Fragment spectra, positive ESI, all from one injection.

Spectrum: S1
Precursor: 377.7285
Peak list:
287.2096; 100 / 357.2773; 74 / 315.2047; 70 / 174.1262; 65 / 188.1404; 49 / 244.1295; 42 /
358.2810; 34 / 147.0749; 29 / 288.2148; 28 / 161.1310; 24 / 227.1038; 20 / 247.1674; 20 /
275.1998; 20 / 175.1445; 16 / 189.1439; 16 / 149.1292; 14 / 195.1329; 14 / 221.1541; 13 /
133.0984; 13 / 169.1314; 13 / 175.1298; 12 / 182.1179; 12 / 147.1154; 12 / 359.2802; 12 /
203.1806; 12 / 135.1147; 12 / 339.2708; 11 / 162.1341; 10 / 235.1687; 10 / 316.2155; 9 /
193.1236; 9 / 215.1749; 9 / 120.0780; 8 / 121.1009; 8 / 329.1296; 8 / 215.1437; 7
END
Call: Small ions: 174.1262 C12H16N+, 161.1310 C12H17+, 147.1154 C11H15+, 147.0749 C5H11N2O3+, 121.1009 C9H13+. No formula scored well. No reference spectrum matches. Retention 440 s.

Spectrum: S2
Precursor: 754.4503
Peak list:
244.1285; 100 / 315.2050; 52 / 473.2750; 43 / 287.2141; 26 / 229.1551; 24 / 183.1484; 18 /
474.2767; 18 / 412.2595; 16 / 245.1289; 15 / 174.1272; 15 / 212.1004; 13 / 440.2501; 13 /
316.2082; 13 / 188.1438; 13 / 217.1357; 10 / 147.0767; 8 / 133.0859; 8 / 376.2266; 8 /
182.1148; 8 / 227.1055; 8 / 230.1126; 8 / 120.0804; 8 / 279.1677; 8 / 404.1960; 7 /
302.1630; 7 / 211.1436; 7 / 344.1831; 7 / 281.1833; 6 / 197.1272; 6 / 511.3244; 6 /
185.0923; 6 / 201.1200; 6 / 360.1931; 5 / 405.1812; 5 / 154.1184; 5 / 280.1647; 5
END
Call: Small ions: 174.1272 C12H16N+, 120.0804 C8H10N+. No formula scored well. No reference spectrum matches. Retention 441 s.

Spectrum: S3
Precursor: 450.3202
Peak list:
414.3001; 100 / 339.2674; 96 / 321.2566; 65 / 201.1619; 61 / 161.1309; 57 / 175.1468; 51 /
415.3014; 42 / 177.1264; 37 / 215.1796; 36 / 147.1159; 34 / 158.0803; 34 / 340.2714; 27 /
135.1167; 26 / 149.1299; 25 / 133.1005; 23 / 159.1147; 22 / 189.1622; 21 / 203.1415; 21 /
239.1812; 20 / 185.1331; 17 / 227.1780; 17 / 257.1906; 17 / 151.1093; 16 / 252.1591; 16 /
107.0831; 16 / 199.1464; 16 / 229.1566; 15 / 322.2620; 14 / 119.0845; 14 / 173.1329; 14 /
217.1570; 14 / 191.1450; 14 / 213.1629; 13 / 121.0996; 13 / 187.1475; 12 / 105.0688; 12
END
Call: Ion formula C26H44NO5+; adduct and structure open. (p = 1.00). Retention 443 s.
Peaks:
- 105.0688 = C8H9+
- 119.0845 = C9H11+
- 121.0996 = C9H13+
- 133.1005 = C10H13+
- 147.1159 = C11H15+
- 158.0803 = C7H12NO3+
- 159.1147 = C12H15+
- 161.1309 = C12H17+
- 175.1468 = C13H19+
- 177.1264 = C12H17O+
- 187.1475 = C14H19+
- 189.1622 = C14H21+
- 199.1464 = C15H19+
- 201.1619 = C15H21+
- 203.1415 = C14H19O+
- 213.1629 = C16H21+
- 217.1570 = C15H21O+
- 227.1780 = C17H23+
- 229.1566 = C16H21O+
- 321.2566 = C24H33+
- 339.2674 = C24H35O+

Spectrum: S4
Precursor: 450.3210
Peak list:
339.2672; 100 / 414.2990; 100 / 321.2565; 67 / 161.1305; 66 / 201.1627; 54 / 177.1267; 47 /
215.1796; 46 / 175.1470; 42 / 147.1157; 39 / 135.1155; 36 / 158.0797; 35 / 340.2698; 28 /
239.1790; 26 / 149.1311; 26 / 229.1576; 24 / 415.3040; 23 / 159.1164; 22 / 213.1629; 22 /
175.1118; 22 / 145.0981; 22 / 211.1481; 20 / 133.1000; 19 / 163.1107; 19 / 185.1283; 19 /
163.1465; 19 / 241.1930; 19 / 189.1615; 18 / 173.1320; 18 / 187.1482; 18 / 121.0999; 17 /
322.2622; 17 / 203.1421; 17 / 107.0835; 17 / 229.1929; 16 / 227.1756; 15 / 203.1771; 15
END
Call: Tentatively Glycoursodeoxycholic acid, CC(CCC(=O)NCC(=O)O)C1CCC2C3C(O)CC4CC(O)CCC4(C)C3CCC12C (C26H43NO5, [M+H]+). (p = 0.53). Retention 443 s.
Possible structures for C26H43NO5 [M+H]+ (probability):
- Glycoursodeoxycholic acid, CC(CCC(=O)NCC(=O)O)C1CCC2C3C(O)CC4CC(O)CCC4(C)C3CCC12C: 0.53
- glycodeoxycholic acid, CC(CCC(=O)NCC(=O)O)C1CCC2C3CCC4CC(O)CCC4(C)C3CC(O)C12C: 0.03
- other: 0.44
Peaks:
- 121.0999 = C9H13+
- 133.1000 = C10H13+
- 135.1155 = C10H15+
- 147.1157 = C11H15+
- 149.1311 = C11H17+
- 158.0797 = C7H12NO3+
- 159.1164 = C12H15+
- 161.1305 = C12H17+
- 163.1107 = C11H15O+
- 163.1465 = C12H19+
- 173.1320 = C13H17+
- 175.1470 = C13H19+
- 177.1267 = C12H17O+
- 189.1615 = C14H21+
- 201.1627 = C15H21+
- 203.1421 = C14H19O+
- 203.1771 = C15H23+
- 213.1629 = C16H21+
- 229.1576 = C16H21O+
- 229.1929 = C17H25+
- 241.1930 = C18H25+
- 321.2565 = C24H33+
- 339.2672 = C24H35O+
- 414.2990 = C26H40NO3+

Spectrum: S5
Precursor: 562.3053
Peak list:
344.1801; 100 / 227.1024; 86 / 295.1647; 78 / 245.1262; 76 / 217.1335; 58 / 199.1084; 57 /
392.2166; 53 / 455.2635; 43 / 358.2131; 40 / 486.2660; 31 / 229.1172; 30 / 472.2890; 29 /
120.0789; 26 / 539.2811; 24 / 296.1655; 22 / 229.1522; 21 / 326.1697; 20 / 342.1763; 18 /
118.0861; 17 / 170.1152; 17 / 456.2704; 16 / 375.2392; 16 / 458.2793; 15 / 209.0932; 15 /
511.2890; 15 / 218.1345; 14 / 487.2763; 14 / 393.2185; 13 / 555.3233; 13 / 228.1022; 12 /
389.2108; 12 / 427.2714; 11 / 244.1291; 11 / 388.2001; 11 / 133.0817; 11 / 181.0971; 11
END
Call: Small ions: 120.0789 C8H10N+, 118.0861 C5H12NO2+. Commonly read as 120.0789 (phenylalanine immonium), though other structures fit. No formula scored well. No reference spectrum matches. Retention 447 s.

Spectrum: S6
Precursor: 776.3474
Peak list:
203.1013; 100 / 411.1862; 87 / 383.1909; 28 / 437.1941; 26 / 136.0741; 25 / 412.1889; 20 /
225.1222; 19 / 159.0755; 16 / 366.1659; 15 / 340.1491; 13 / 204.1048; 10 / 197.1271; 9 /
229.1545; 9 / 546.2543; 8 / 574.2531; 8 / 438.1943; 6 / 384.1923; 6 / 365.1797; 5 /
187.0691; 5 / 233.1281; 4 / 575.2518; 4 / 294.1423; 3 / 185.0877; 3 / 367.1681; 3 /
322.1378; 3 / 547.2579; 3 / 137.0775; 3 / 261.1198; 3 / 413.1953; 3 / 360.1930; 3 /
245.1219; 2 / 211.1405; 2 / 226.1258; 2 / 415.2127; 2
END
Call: C35H50N7O13+; most likely C35H49N7O13 as [M+H]+. No structure assigned. (p = 0.89). Retention 454 s.
Peaks:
- 136.0741 = C8H10NO+
- 159.0755 = C6H11N2O3+
- 187.0691 = C7H11N2O4+
- 197.1271 = C10H17N2O2+
- 225.1222 = C11H17N2O3+

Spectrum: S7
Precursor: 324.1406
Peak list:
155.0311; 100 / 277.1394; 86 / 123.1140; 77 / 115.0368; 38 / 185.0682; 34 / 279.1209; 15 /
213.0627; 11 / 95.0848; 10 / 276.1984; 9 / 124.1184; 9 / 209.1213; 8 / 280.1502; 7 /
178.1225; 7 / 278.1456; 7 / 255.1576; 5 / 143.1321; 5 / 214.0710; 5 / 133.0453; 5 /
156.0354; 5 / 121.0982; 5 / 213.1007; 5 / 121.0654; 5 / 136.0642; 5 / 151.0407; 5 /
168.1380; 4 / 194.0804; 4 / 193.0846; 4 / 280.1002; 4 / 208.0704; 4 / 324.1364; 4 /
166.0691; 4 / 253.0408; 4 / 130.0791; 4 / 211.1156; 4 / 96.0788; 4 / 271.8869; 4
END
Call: C14H23NNaO6+; most likely C14H23NO6 as [M+Na]+. No structure assigned. Retention 460 s.

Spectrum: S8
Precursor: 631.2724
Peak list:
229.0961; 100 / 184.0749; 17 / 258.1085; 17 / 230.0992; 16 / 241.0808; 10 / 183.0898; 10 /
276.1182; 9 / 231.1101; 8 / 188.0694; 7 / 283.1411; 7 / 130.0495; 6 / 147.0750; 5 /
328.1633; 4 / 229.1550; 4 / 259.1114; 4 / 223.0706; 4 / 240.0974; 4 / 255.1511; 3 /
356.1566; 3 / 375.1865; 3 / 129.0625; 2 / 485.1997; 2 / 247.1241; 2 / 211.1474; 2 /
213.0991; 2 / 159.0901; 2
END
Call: Small ions: 147.0750 C5H11N2O3+, 130.0495 C5H8NO3+. No formula scored well. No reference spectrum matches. Retention 460 s.

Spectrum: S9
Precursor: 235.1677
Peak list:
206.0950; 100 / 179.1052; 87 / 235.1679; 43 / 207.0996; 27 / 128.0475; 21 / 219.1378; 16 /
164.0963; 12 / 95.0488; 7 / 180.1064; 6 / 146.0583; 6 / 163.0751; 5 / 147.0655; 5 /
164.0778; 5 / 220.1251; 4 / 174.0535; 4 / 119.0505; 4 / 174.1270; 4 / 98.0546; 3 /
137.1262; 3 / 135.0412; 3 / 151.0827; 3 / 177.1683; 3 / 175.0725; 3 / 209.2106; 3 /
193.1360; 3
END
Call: Tentative composition C15H23O2+. Retention 508 s.

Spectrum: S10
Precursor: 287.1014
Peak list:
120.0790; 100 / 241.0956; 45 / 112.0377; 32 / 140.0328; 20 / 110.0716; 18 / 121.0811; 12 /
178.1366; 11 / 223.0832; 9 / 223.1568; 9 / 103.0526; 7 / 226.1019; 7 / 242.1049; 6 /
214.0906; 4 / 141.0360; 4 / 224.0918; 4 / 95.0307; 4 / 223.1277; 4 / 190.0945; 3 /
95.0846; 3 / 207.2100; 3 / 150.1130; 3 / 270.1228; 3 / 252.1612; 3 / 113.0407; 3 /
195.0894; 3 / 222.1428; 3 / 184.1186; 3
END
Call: Tentatively O=C(NC(Cc1ccccc1)C(=O)O)c1ncccc1O (C15H14N2O4, [M+H]+). Class: Carboxylic acids and derivatives. (p = 0.56). Retention 508 s.
Possible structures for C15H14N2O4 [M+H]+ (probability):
- O=C(NC(Cc1ccccc1)C(=O)O)c1ncccc1O: 0.56
- other: 0.44
Peaks:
- 103.0526 = C8H7+
- 112.0377 = C5H6NO2+
- 120.0790 = C8H10N+
- 140.0328 = C6H6NO3+
- 223.0832 = C14H11N2O+
- 241.0956 = C14H13N2O2+

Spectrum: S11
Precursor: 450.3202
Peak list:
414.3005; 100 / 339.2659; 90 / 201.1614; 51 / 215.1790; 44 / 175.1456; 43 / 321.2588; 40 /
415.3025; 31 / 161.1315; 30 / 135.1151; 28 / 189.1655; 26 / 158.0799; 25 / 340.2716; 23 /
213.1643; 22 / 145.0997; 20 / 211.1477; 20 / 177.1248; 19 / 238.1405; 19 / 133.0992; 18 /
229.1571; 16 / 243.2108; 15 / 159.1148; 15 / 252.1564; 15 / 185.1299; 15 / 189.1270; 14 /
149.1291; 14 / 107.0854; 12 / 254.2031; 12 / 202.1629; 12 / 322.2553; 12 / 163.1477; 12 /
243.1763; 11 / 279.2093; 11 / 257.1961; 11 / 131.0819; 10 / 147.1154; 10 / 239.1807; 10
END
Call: Ion formula C26H44NO5+; adduct and structure open. (p = 1.00). Retention 509 s.
Peaks:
- 107.0854 = C8H11+
- 133.0992 = C10H13+
- 135.1151 = C10H15+
- 145.0997 = C11H13+
- 147.1154 = C11H15+
- 158.0799 = C7H12NO3+
- 159.1148 = C12H15+
- 161.1315 = C12H17+
- 163.1477 = C12H19+
- 175.1456 = C13H19+
- 177.1248 = C12H17O+
- 185.1299 = C14H17+
- 189.1270 = C13H17O+
- 201.1614 = C15H21+
- 229.1571 = C16H21O+
- 238.1405 = C13H20NO3+
- 252.1564 = C14H22NO3+
- 321.2588 = C17H37O5+
- 322.2553 = C16H36NO5+
- 339.2659 = C24H35O+

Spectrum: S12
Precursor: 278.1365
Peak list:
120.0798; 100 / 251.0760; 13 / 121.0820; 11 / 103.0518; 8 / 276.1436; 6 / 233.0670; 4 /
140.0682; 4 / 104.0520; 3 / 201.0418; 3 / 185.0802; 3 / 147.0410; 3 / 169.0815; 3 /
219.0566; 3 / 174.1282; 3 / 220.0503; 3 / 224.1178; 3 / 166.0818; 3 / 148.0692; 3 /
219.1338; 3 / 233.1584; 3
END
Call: C15H20NO4+; most likely C15H19NO4 as [M+H]+. No structure assigned. Class: Carboxylic acids and derivatives. This scan alone may not settle the call. (p = 0.77). Retention 518 s.
Peaks:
- 120.0798 = C8H10N+

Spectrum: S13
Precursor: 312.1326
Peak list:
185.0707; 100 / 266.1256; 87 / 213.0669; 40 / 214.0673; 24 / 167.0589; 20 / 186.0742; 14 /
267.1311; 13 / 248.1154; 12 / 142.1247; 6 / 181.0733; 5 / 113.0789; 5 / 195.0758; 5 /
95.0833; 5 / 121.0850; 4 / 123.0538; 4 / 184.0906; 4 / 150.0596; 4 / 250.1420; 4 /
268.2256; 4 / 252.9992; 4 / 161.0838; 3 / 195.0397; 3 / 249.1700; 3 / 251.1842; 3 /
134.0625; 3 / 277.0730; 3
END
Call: Ion formula C17H18N3O3+; adduct and structure open. This scan alone may not settle the call. Retention 520 s.

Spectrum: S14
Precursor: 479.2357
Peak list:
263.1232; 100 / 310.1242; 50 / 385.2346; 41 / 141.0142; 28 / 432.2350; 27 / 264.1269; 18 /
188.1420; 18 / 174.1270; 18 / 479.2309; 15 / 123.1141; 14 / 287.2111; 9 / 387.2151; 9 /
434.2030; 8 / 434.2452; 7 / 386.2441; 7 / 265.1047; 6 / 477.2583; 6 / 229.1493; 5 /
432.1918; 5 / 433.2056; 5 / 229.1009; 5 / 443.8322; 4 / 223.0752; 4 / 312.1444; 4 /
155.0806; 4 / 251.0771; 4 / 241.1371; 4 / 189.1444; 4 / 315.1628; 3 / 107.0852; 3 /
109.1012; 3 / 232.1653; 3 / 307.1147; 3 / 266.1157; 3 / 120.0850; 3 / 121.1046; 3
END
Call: Tentative composition C22H36N2NaO8+. (p = 0.77). Retention 522 s.
Peaks:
- 141.0142 = C4H6NaO4+
- 174.1270 = C12H16N+
- 188.1420 = C13H18N+
- 229.1009 = C6H17N2O7+
- 229.1493 = C9H22N2NaO3+
- 263.1232 = C13H20NaO4+
- 265.1047 = C14H17O5+
- 287.2111 = C18H27N2O+
- 479.2309 = C22H36N2NaO8+ (precursor)

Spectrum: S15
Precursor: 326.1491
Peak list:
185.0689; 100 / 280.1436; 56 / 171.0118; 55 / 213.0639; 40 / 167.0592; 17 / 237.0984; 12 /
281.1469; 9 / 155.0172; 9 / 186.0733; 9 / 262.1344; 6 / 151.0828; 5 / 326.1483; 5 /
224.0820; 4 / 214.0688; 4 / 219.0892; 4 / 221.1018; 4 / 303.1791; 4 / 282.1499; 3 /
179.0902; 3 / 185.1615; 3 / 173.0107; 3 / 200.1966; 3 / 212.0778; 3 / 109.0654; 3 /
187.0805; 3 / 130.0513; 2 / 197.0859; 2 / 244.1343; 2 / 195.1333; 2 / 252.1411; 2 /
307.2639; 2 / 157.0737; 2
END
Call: C18H20N3O3+; most likely C18H19N3O3 as [M+H]+. No structure assigned. This scan alone may not settle the call. (p = 0.90). Retention 530 s.
Possible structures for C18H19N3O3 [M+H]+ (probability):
- CCC(C)C(NC(=O)c1cc2c(cn1)[nH]c1ccccc12)C(=O)O: 0.10
- CCC(C)C(NC(=O)c1nccc2c1[nH]c1ccccc12)C(=O)O (in silico): 0.09
- CC(C)CC(NC(=O)c1cc2c(cn1)[nH]c1ccccc12)C(=O)O: 0.04
- other: 0.77
Peaks:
- 167.0592 = C11H7N2+
- 185.0689 = C11H9N2O+
- 213.0639 = C12H9N2O2+
- 280.1436 = C17H18N3O+
- 326.1483 = C18H20N3O3+ (precursor)

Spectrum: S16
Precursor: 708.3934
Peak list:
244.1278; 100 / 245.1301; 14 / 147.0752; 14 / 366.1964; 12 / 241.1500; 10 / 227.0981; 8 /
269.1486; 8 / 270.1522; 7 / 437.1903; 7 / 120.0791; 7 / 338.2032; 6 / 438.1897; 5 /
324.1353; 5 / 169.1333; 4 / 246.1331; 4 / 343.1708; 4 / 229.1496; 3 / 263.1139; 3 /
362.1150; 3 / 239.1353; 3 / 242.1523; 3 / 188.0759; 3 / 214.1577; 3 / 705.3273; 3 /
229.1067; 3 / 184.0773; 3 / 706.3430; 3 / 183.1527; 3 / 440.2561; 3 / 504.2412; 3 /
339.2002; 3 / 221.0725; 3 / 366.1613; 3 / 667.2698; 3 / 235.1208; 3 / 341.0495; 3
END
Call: Tentative composition C38H54N5O8+. This scan alone may not settle the call. (p = 0.68). Retention 534 s.
Peaks:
- 120.0791 = C8H10N+
- 147.0752 = C5H11N2O3+
- 241.1500 = C7H21N4O5+
- 244.1278 = C10H18N3O4+
- 269.1486 = C13H21N2O4+
- 338.2032 = C17H28N3O4+
- 438.1897 = C25H28NO6+

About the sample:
Organism: Staphylococcus aureus
Acquired on: maXis
Study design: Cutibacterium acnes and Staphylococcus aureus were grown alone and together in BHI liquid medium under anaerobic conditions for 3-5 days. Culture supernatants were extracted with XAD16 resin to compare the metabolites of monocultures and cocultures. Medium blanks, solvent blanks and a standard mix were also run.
This injection: method: C18 reversed phase, ESI positive, maXis Q-TOF; strain: JE2; treatment: monoculture; medium: BHI liquid medium; setting: anaerobic culture; material: culture supernatant XAD16 extract
Dataset: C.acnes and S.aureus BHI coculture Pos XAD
